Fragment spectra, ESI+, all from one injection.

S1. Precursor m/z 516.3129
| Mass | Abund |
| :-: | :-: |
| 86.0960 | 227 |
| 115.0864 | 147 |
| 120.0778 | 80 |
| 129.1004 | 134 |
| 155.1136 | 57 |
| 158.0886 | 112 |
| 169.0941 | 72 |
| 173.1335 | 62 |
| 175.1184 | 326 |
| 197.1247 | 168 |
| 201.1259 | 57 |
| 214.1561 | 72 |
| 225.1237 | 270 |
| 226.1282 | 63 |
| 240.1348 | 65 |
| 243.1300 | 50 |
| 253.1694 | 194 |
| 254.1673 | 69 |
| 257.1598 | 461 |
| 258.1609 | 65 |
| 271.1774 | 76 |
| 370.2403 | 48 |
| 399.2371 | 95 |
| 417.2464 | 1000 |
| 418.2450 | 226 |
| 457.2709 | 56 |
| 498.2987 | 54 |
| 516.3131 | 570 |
Likely formula C22H41N7O7 ([M+H]+, ion C22H42N7O7+). Retention 202 s.

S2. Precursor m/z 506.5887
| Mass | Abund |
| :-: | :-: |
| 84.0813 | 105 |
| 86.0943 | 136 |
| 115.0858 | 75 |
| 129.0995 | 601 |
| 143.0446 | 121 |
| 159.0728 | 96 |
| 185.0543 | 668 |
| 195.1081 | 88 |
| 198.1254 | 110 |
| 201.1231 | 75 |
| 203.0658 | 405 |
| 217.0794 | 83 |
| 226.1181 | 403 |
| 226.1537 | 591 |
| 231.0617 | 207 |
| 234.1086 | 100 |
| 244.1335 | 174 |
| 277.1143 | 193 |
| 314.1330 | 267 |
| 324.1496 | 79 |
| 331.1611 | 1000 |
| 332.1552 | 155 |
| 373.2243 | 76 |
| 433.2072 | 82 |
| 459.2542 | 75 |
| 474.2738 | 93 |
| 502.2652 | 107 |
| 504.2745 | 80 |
Low-mass fragments fit 143.0446 C5H7N2O3+, 115.0858 C5H11N2O+, 84.0813 C5H10N+. Retention 200 s.

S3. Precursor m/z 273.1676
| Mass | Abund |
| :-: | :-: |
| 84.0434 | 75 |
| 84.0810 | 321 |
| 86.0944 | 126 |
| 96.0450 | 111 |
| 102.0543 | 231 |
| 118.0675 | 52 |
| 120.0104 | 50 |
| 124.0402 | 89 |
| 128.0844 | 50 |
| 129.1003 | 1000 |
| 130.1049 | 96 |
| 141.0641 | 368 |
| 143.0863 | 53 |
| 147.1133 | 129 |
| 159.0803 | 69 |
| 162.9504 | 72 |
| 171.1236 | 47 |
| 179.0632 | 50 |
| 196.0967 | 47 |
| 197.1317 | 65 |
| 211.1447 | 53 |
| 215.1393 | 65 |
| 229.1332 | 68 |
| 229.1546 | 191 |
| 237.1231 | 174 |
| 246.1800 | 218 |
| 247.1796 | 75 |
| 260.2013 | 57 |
Low-mass fragments fit 96.0450 C5H6NO+, 84.0810 C5H10N+, 84.0434 C4H6NO+. Often a marker: 84.0810 (lysine or pipecolate immonium); isomers are possible. Retention 179 s.

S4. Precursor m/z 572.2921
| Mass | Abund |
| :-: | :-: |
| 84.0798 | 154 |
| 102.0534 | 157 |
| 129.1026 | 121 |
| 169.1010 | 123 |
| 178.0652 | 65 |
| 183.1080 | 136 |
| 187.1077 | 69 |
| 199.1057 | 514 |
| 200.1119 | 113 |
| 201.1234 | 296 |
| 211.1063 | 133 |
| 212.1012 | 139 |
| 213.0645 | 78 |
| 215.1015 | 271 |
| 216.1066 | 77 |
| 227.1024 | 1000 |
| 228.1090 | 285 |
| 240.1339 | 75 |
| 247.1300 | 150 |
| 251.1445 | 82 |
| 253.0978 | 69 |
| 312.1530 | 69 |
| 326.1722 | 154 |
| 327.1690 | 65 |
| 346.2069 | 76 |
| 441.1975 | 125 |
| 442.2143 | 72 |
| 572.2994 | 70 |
Ion formula probably C25H42N5O10+. Retention 204 s.
Structure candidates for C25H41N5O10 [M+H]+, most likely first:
CC(C)C(NC(=O)C(NC(=O)C1CCCN1C(=O)C(CCC(=O)O)NC(=O)C(N)CCC(=O)O)C(C)C)C(=O)O, p=8%
CCC(C)C(N)C(=O)N1CCCC1C(=O)NC(CCC(=O)O)C(=O)NC(CC(=O)O)C(=O)NC(C(=O)O)C(C)C, p=6%
CC(C)CC(NC=O)C(=O)N1CCCC1C(=O)NC(CCC(=O)O)C(=O)NC(C(=O)NC(CO)C(=O)O)C(C)C (in silico), p=4%
CC(C)CC(N)C(=O)N1CCCC1C(=O)NC(CCC(=O)O)C(=O)NC(CC(=O)O)C(=O)NC(C(=O)O)C(C)C, p=3%
none of these, p=79%

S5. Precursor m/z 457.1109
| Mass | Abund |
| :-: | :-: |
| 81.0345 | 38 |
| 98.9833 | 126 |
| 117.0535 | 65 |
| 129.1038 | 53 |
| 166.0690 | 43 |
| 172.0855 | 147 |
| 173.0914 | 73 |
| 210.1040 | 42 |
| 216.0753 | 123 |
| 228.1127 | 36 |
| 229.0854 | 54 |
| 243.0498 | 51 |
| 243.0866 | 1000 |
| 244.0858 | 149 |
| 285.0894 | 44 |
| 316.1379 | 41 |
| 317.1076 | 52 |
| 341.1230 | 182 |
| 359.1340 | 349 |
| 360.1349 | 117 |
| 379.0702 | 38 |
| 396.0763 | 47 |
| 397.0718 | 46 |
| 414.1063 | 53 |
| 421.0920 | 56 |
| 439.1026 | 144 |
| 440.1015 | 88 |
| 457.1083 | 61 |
Mass differences fit H3PO4 to 359.1340. Likely flavin mononucleotide, Cc1cc2nc3c(O)nc(=O)nc-3n(CC(O)C(O)C(O)COP(=O)(O)O)c2cc1C (C17H21N4O9P, [M+H]+). Class: Pteridines and derivatives. Retention 179 s.
Structure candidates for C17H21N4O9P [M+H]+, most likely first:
flavin mononucleotide, Cc1cc2nc3c(O)nc(=O)nc-3n(CC(O)C(O)C(O)COP(=O)(O)O)c2cc1C, p=81%
Cc1cc2nc3c(=O)[nH]c(=O)nc-3n(CC(O)C(OP(=O)(O)O)C(O)CO)c2cc1C, p=3%
none of these, p=16%

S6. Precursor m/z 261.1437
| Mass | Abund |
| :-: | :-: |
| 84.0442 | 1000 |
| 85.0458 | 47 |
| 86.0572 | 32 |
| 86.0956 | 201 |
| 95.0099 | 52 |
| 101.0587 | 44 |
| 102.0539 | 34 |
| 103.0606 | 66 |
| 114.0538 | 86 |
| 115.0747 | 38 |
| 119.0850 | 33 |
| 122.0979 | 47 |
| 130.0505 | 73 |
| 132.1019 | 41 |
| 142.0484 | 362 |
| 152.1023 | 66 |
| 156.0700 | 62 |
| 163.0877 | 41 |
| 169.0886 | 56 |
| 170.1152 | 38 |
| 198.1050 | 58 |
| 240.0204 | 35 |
The ion is C11H21N2O5+. This scan alone may not settle the call. Retention 142 s.
Structure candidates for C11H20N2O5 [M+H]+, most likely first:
gamma-Glu-Ile, CCC(C)C(NC(=O)CCC(N)C(=O)O)C(=O)O, p=4%
Glu-Leu, CC(C)CC(NC(=O)C(N)CCC(=O)O)C(=O)O, p=3%
gamma-Glutamylleucine, CC(C)CC(NC(=O)CCC(N)C(=O)O)C(=O)O, p=3%
none of these, p=90%

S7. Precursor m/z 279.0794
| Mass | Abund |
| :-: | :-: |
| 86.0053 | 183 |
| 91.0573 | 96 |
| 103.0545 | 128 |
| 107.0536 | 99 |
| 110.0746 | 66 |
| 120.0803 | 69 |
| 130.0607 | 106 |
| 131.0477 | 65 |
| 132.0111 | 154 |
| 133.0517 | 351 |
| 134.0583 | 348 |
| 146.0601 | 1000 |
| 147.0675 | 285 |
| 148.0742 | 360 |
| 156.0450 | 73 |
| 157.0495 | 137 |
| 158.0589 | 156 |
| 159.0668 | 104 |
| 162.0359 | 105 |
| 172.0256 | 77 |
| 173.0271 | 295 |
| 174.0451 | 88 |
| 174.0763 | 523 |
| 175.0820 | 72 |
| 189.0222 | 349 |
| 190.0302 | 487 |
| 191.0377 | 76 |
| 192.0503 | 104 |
Likely O=C(O)C1CSC(Cc2c[nH]c3ccc(O)cc23)N1 (C13H14N2O3S, [M+H]+). Class: Carboxylic acids and derivatives. Retention 158 s.
Structure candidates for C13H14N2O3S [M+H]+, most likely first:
O=C(O)C1CSC(Cc2c[nH]c3ccc(O)cc23)N1, p=71%
none of these, p=29%

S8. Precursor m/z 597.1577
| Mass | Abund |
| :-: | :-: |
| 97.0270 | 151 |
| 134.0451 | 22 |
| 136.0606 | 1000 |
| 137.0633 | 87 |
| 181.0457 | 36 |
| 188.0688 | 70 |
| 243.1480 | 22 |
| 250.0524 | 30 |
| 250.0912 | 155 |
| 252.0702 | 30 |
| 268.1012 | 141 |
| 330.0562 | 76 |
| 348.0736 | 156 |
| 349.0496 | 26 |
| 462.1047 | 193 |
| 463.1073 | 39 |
Likely formula C20H25N10O10P ([M+H]+, ion C20H26N10O10P+). Retention 141 s.
Structure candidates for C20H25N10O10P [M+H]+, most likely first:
Nc1ncnc2c1ncn2C1OC(COP(=O)(O)OC2C(CO)OC(n3cnc4c(N)ncnc43)C2O)C(O)C1O, p=48%
Nc1ncnc2c1ncn2C1OC(COP(=O)(O)OC2C(O)C(CO)OC2n2cnc3c(N)ncnc32)C(O)C1O, p=13%
Nc1ncnc2c1ncn2C1OC(COO)CC1OP(=O)(O)OCC1OC(n2cnc3c(N)ncnc32)C(O)C1O, p=3%
none of these, p=36%

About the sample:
Organism: Mus musculus
Mass spectrometer: maXis
Preparation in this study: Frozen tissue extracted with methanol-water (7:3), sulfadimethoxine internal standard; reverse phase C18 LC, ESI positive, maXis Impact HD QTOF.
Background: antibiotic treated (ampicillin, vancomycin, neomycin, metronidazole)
Treatment: gavage of Taurocholic acid
Method: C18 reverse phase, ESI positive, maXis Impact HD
Extract: methanol-water (7:3)
Health: healthy
Material: jejunum
Dataset: Antibiotic Mice All Tissue
Repository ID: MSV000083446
